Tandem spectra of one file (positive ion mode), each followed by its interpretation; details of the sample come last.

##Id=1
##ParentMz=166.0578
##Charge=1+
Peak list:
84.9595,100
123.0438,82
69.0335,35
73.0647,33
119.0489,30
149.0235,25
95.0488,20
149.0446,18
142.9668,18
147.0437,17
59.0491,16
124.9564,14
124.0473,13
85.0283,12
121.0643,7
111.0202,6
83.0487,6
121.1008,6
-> The ion is C9H9O3+. The selected precursor is its M+1 isotope peak. Estimated probability 0.91. Eluted at 1.7 min.

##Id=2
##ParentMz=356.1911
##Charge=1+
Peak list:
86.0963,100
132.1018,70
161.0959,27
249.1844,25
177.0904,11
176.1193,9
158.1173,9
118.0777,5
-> Candidate ion formulas, none certain: C14H30NO9+, score 0.59. Under C14H30NO9+: main product ions: 177.0904 C11H13O2+, 161.0959 C11H13O+, 158.1173 C8H16NO2+. Eluted at 1.6 min.

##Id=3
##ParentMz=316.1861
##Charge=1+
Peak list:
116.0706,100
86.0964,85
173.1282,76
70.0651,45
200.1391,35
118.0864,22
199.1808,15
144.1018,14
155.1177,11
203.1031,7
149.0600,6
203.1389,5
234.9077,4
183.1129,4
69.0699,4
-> By mass alone: 173.1282 C8H17N2O2+, 155.1177 C8H15N2O+, 144.1018 C7H14NO2+, 118.0864 C5H12NO2+, 116.0706 C5H10NO2+, 86.0964 C5H12N+, 70.0651 C4H8N+. Often a marker: 86.0964 (leucine or isoleucine immonium), 70.0651 (proline immonium); isomers are possible. Candidate ion formulas, none certain: C14H26N3O5+, score 0.48. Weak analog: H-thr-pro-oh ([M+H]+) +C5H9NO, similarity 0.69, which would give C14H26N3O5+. Eluted at 1.8 min.

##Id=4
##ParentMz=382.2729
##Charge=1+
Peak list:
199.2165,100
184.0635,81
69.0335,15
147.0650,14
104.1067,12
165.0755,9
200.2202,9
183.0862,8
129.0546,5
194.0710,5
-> By mass alone: 165.0755 C6H13O5+, 147.0650 C6H11O4+, 104.1067 C5H14NO+, 69.0335 C4H5O+. Eluted at 1.4 min.

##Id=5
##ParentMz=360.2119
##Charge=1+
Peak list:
86.0963,100 <C5H12N+>
185.1647,57 <C10H21N2O+>
72.0807,40 <C4H10N+>
85.0283,27 <C4H5O2+>
113.0344,23 <C4H5N2O2+>
212.9239,15
70.0650,14 <C4H8N+>
145.0498,9 <C6H9O4+>
199.1806,9 <C11H23N2O+>
144.1022,8 <C7H14NO2+>
69.0335,7 <C4H5O+>
116.0710,7 <C5H10NO2+>
97.0286,7 <C5H5O2+>
185.0966,7 <C13H13O+>
133.0603,7 <C4H9N2O3+>
148.0605,7 <C5H10NO4+>
127.0393,6 <C6H7O3+>
69.0698,5 <C5H9+>
-> Likely formula C16H29N3O6 ([M+H]+, ion C16H30N3O6+). Estimated probability 0.95. Eluted at 1.7 min.
Ranked candidates for C16H29N3O6 [M+H]+: Leu-Val-Glu, CC(C)CC(N)C(=O)NC(C(=O)NC(CCC(=O)O)C(=O)O)C(C)C 0.07; Ile-Val-Glu, CCC(C)C(N)C(=O)NC(C(=O)NC(CCC(=O)O)C(=O)O)C(C)C 0.04; something else 0.89

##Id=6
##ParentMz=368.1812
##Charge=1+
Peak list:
120.0807,100 <C8H10N+>
176.1067,100 <C11H14NO+>
221.1295,50
185.0921,43 <C8H13N2O3+>
136.0753,34 <C8H10NO+>
203.1026,18 <C8H15N2O4+>
207.1136,9
74.0599,8 <C3H8NO+>
121.0838,7
70.0649,7 <C4H8N+>
159.0763,6 <C6H11N2O3+>
89.0354,6 <C2H5N2O2+>
354.4149,6
96.0443,5 <C5H6NO+>
-> [M+H]+ of C17H25N3O6; a weak lead is Thr-Thr-Phe, CC(O)C(N)C(=O)NC(C(=O)NC(Cc1ccccc1)C(=O)O)C(C)O or something close to it. Estimated probability 0.52. Eluted at 1.8 min.

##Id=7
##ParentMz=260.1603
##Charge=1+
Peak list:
88.0392,100 <C3H6NO2+>
98.9841,99
86.0963,95 <C5H12N+>
143.1179,34 <C7H15N2O+>
173.0206,32
106.0498,19 <C3H8NO3+>
197.1289,16 <C10H17N2O2+>
84.0806,13 <C5H10N+>
157.1330,13 <C8H17N2O+>
161.0924,11 <C6H13N2O3+>
70.0287,11 <C3H4NO+>
60.0444,11 <C2H6NO+>
242.1494,7 <C11H20N3O3+>
157.0076,6
213.1218,6
72.0806,4 <C4H10N+>
84.0445,4 <C4H6NO+>
-> Best ion formula, uncertain: C11H22N3O4+. Estimated probability 0.76. Eluted at 1.6 min.

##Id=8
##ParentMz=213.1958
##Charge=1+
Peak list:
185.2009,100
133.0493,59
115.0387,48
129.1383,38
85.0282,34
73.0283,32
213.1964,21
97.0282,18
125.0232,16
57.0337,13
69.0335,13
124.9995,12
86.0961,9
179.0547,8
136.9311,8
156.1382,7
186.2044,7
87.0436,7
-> Likely formula C12H24N2O ([M+H]+, ion C12H25N2O+). Some main peaks are unassigned, so the spectrum may be mixed. Eluted at 1.7 min.

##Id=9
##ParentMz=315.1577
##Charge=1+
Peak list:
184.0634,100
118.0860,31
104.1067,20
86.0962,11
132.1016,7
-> By mass alone: 132.1016 C6H14NO2+, 118.0860 C5H12NO2+, 104.1067 C5H14NO+, 86.0962 C5H12N+. Often a marker: 104.1067 (choline); isomers are possible. Eluted at 1.5 min.

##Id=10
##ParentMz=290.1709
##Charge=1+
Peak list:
200.0853,100
129.0180,87 <C5H5O4+>
86.0963,74 <C5H12N+>
131.0814,65 <C5H11N2O2+>
139.0021,40
173.1288,39 <C8H17N2O2+>
74.0597,32 <C3H8NO+>
111.0073,28 <C5H3O3+>
86.0598,27 <C4H8NO+>
113.0707,26 <C5H9N2O+>
143.1174,24 <C7H15N2O+>
132.1021,22 <C6H14NO2+>
159.0763,21 <C6H11N2O3+>
96.0443,12 <C5H6NO+>
157.0132,9 <C6H5O5+>
159.1123,7 <C7H15N2O2+>
124.9913,7
72.0807,7 <C4H10N+>
-> Likely formula C12H23N3O5 ([M+H]+, ion C12H24N3O5+). Estimated probability 0.83. Eluted at 1.8 min.
Ranked candidates for C12H23N3O5 [M+H]+: Ser-Ala-Ile, CCC(C)C(NC(=O)C(C)NC(=O)C(N)CO)C(=O)O 0.21; Ala-Ser-Ile, CCC(C)C(NC(=O)C(CO)NC(=O)C(C)N)C(=O)O 0.07; Leu-Gly-Thr, CC(C)CC(N)C(=O)NCC(=O)NC(C(=O)O)C(C)O 0.06; Thr-Gly-Leu, CC(C)CC(NC(=O)CNC(=O)C(N)C(C)O)C(=O)O 0.05; something else 0.61

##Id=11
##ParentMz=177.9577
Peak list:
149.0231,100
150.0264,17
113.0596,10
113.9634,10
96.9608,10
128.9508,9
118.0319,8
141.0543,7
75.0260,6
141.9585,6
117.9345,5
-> Not annotated. Eluted at 2.0 min.

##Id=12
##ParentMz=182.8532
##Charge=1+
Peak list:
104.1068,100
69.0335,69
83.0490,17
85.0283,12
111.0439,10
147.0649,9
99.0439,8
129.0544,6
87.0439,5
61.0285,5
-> No confident match or formula. Eluted at 1.5 min.

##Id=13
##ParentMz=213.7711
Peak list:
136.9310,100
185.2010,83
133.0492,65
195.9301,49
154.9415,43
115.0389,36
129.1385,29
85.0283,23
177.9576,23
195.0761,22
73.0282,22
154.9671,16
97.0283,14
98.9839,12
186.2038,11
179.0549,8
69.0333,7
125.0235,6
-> No confident match or formula. Eluted at 1.9 min.

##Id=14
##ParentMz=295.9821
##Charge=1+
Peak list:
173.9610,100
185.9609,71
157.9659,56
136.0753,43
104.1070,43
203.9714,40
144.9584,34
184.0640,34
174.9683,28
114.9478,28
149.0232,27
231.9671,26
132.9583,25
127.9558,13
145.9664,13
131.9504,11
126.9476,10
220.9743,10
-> Reads as inorganic or metal-containing ion. Estimated probability 0.65. Eluted at 1.6 min.

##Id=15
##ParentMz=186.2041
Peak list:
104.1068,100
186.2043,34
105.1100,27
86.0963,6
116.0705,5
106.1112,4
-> No annotation. Eluted at 1.5 min.

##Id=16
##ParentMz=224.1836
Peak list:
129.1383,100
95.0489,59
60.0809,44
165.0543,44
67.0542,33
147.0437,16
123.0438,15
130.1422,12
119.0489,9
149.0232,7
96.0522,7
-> Likely formula C13H22N2O ([M+H]+, ion C13H23N2O+). The selected precursor is its M+1 isotope peak. Estimated probability 0.91. Eluted at 1.9 min.

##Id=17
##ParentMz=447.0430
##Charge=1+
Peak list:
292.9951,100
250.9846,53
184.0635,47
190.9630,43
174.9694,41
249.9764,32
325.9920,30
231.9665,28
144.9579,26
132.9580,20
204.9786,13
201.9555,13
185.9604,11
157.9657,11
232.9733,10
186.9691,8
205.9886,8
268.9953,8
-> Reads as inorganic or metal-containing ion. Estimated probability 0.80. Eluted at 1.6 min.

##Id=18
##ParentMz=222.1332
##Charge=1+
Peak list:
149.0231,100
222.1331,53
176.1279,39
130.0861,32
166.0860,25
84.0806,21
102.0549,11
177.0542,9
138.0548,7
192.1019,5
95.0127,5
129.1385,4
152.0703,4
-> Precursor loses CH2O2 to 176.1279. By mass alone: 130.0861 C6H12NO2+, 102.0549 C4H8NO2+, 84.0806 C5H10N+. Often a marker: 84.0806 (lysine or pipecolate immonium); isomers are possible. Eluted at 1.7 min.

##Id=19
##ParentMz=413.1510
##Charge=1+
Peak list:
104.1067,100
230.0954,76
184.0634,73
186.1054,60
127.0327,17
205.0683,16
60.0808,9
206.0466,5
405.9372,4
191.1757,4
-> By mass alone: 104.1067 C5H14NO+, 60.0808 C3H10N+. Often a marker: 104.1067 (choline); isomers are possible. Eluted at 1.4 min.

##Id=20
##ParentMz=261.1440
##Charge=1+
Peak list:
144.1017,100 <C7H14NO2+>
86.0963,100 <C5H12N+>
148.0602,24 <C5H10NO4+>
130.0496,22 <C5H8NO3+>
118.0859,21 <C5H12NO2+>
147.0766,15 <C5H11N2O3+>
244.1346,14
85.0284,14 <C4H5O2+>
104.1067,10 <C5H14NO+>
84.0443,9 <C4H6NO+>
72.0806,8 <C4H10N+>
186.0599,7
243.1389,7
-> [M+H]+ of C11H20N2O5; a weak lead is Leu-Glu, CC(C)CC(N)C(=O)NC(CCC(=O)O)C(=O)O or something close to it. Estimated probability 0.58. Eluted at 1.4 min.

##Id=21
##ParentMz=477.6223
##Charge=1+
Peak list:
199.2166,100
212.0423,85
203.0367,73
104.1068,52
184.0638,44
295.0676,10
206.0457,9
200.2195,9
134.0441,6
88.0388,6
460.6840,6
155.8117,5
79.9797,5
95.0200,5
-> By mass alone: 104.1068 C5H14NO+, 88.0388 C3H6NO2+. Often a marker: 104.1068 (choline); isomers are possible. Eluted at 1.4 min.

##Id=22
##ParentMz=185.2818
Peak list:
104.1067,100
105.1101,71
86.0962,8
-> No confident match or formula. Eluted at 1.4 min.

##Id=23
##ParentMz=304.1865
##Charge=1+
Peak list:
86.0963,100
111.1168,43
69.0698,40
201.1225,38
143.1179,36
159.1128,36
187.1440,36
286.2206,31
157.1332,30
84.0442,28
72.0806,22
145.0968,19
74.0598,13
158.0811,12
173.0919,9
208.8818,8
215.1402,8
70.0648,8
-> By mass alone: 173.0919 C7H13N2O3+, 159.1128 C7H15N2O2+, 158.0811 C7H12NO3+, 157.1332 C8H17N2O+, 145.0968 C6H13N2O2+, 143.1179 C7H15N2O+, 111.1168 C8H15+, 86.0963 C5H12N+, 84.0442 C4H6NO+, 74.0598 C3H8NO+, 72.0806 C4H10N+, 70.0648 C4H8N+, 69.0698 C5H9+. Often a marker: 86.0963 (leucine or isoleucine immonium), 84.0442 (glutamate or glutamine fragment); isomers are possible. Candidate ion formulas, none certain: C13H26N3O5+, score 0.47. Eluted at 1.7 min.

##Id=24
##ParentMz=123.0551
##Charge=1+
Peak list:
123.0551,100 <C6H7N2O+ (precursor)>
80.0493,14 <C5H6N+>
96.0442,7 <C5H6NO+>
69.0334,7 <C4H5O+>
95.0491,5
81.0699,5
79.0542,4
70.0124,4
87.0438,3
61.0072,2
56.9649,1
106.0285,1 <C6H4NO+>
67.0541,1 <C5H7+>
95.0855,1
77.0384,1
78.0337,1 <C5H4N+>
79.0176,1 <C5H3O+>
82.0134,1
-> [M+H]+ of C6H6N2O; best candidate, uncertain: Nicotinamide, NC(=O)c1cccnc1. Class: Pyridines and derivatives. Estimated probability 0.70. Eluted at 1.6 min.
Ranked candidates for C6H6N2O [M+H]+: Nicotinamide, NC(=O)c1cccnc1 0.70; Isonicotinamide, NC(=O)c1ccncc1 0.17; something else 0.13

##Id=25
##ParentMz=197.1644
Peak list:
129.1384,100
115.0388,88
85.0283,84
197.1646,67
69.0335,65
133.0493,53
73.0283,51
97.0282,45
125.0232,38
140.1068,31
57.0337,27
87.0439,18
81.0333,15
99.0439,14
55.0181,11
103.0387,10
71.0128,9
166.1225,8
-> Likely formula C11H20N2O ([M+H]+, ion C11H21N2O+). Some main peaks are unassigned, so the spectrum may be mixed. Eluted at 1.5 min.

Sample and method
The study covers: Aspergillaceae sp., Meruliaceae sp.
MS platform: Q Exactive Plus
Study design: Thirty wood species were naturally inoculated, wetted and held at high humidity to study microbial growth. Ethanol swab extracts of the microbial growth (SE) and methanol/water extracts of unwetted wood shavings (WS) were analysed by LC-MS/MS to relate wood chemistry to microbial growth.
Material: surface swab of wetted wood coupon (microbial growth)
Extract: ethanol swab extract
Method: reverse phase LC-MS/MS, Q Exactive Plus
Dataset: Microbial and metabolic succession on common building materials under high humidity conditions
Tags: metabolomics, built environment, wood
